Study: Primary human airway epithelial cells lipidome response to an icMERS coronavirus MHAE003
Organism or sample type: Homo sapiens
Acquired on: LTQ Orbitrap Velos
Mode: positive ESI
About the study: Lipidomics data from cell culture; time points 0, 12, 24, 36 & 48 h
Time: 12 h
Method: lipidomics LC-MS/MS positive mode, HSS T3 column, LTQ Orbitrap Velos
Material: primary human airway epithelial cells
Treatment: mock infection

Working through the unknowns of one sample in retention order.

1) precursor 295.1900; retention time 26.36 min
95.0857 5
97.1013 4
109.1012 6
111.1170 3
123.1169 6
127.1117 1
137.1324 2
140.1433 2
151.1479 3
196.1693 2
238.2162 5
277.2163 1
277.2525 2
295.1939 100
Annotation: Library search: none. No confident formula. Small ions: 151.1479 C11H19+, 140.1433 C9H18N+, 137.1324 C10H17+, 123.1169 C9H15+, 111.1170 C8H15+, 109.1012 C8H13+, 97.1013 C7H13+, 95.0857 C7H11+.

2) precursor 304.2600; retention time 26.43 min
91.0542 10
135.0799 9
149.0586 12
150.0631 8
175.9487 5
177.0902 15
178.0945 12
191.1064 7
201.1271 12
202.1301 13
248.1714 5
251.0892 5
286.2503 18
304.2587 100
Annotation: The ion is C18H35NNaO+. Another ion of the same compound would help confirm this.

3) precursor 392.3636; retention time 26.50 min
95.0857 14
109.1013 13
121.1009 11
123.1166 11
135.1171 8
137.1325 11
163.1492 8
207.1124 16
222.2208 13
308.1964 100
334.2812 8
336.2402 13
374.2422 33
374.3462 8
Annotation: Ion formula probably C24H46N3O+. A better scan would help confirm this.

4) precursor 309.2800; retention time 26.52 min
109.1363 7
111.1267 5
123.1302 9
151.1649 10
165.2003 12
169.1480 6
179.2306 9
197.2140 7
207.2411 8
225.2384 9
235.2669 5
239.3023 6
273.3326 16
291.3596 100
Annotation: The ion is C20H37O2+. A better scan would help confirm this. Some main peaks are unassigned, so the spectrum may be mixed.

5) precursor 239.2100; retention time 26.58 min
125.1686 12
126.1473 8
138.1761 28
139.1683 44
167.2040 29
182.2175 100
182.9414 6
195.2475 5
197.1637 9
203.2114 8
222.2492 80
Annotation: The ion is C14H27N2O+. A better scan would help confirm this. Some main peaks are unassigned, so the spectrum may be mixed.

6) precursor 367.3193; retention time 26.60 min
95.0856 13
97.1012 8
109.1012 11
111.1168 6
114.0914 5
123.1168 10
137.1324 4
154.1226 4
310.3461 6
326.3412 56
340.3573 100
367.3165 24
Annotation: The ion is C23H43O3+. A better scan would help confirm this. Some main peaks are unassigned, so the spectrum may be mixed.

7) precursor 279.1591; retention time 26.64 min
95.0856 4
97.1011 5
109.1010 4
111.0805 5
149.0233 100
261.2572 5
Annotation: C16H23O4+; most likely C16H22O4 as [M+H]+. No structure assigned. Likely class: Benzene and substituted derivatives. (p = 1.00).
Possible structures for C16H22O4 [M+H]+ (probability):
  Dibutyl phthalate, CCCCOC(=O)c1ccccc1C(=O)OCCCC, p=0.17
  Diisobutyl phthalate, CC(C)COC(=O)c1ccccc1C(=O)OCC(C)C, p=0.11
  Octyl hydrogen phthalate, CCCCCCCCOC(=O)c1ccccc1C(=O)O, p=0.06
  MEHP, CCCCC(CC)COC(=O)c1ccccc1C(=O)O, p=0.04
  not listed, p=0.62

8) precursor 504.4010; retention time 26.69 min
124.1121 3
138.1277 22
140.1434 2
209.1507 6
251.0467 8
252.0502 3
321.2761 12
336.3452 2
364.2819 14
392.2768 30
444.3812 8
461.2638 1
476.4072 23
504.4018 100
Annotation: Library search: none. Ranked ion formulas (unconfirmed): C26H54N3O6+, score 0.13. Mass differences fit CO to 476.4072, C2H4O2 to 444.3812. Small ions: 140.1434 C9H18N+, 138.1277 C9H16N+, 124.1121 C8H14N+.

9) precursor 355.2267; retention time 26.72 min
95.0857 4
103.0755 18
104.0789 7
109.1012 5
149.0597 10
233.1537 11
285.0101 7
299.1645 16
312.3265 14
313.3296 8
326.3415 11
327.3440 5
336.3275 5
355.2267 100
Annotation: Assigned ions: 299.1645 C19H23O3+, 233.1537 C15H21O2+, 103.0755 C5H11O2+. C23H31O3+; most likely C23H30O3 as [M+H]+. No structure assigned. (p = 0.81)

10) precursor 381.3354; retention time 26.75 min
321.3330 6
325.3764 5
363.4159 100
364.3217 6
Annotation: The ion is C24H45O3+. A better scan would help confirm this. Some main peaks are unassigned, so the spectrum may be mixed.

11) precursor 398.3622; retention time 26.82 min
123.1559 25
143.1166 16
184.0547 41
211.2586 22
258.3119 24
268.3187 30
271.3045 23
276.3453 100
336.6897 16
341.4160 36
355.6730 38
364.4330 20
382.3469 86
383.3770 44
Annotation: The ion is C24H48NO3+. A better scan would help confirm this. Some main peaks are unassigned, so the spectrum may be mixed.

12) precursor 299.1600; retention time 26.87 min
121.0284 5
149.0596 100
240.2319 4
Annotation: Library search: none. Ranked ion formulas (unconfirmed): C14H23N2O5+, score 0.34.

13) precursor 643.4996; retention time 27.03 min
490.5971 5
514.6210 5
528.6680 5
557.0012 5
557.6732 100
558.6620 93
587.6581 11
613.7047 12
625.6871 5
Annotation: Likely inorganic or metal-containing ion. A better scan would help confirm this. (p = 0.78)

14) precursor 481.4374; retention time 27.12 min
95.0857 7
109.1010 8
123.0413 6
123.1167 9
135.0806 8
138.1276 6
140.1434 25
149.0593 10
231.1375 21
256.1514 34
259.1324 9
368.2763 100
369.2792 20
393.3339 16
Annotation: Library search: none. No confident formula. Small ions: 140.1434 C9H18N+, 138.1276 C9H16N+, 123.1167 C9H15+, 109.1010 C8H13+, 95.0857 C7H11+.

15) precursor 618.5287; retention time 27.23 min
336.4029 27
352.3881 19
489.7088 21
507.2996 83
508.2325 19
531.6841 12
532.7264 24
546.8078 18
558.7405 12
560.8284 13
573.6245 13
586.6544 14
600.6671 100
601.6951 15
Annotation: Likely inorganic or metal-containing ion. A better scan would help confirm this. (p = 0.70)
